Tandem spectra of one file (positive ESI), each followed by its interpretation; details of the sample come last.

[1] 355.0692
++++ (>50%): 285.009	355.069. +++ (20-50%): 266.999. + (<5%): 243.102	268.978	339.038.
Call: Reads as siloxane background ion. Eluted at 7.9 min.

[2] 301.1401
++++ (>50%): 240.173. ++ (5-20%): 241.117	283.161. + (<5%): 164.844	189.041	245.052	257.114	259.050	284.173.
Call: The ion is C16H22NaO4+. This ion alone may not settle the call. Eluted at 8.0 min.

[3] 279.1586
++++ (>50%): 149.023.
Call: C16H23O4+; most likely C16H22O4 as [M+H]+. No structure assigned. Likely class: Benzene and substituted derivatives. Eluted at 8.0 min.
Annotated peaks: m/z 149.023 C8H5O3+
Structure candidates for C16H22O4 [M+H]+, most likely first: 26% Dibutyl phthalate, CCCCOC(=O)c1ccccc1C(=O)OCCCC; 7% Diisobutyl phthalate, CC(C)COC(=O)c1ccccc1C(=O)OCC(C)C; 5% Octyl hydrogen phthalate, CCCCCCCCOC(=O)c1ccccc1C(=O)O; 62% other

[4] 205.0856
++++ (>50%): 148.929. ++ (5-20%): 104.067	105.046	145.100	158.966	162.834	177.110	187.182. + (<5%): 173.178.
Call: Tentative composition C12H13O3+. This scan alone may not settle the call. Some main peaks are unassigned, so the spectrum may be mixed. Eluted at 8.1 min.

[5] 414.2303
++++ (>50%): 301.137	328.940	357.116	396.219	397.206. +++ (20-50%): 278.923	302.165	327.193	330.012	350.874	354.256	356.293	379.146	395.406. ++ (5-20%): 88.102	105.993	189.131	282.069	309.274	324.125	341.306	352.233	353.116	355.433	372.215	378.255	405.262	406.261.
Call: Precursor loses NH3 to 397.206, H2O to 396.219, HCl to 378.255. No confident formula. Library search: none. Eluted at 8.1 min.

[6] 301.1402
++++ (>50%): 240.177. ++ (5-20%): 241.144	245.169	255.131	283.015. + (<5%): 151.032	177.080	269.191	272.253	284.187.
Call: Tentative composition C16H22NaO4+. This ion alone may not settle the call. Eluted at 8.1 min.

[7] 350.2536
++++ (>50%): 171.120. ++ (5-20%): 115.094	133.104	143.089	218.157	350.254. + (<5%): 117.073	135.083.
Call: Formula candidates: C21H36NOS+, score 0.36. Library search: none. Eluted at 8.1 min.

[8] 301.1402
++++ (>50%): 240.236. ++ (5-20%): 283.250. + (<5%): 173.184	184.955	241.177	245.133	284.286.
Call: The ion is C16H22NaO4+. This ion alone may not settle the call. Eluted at 8.3 min.

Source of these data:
Acquired on: LTQ Velos ETD
Sample: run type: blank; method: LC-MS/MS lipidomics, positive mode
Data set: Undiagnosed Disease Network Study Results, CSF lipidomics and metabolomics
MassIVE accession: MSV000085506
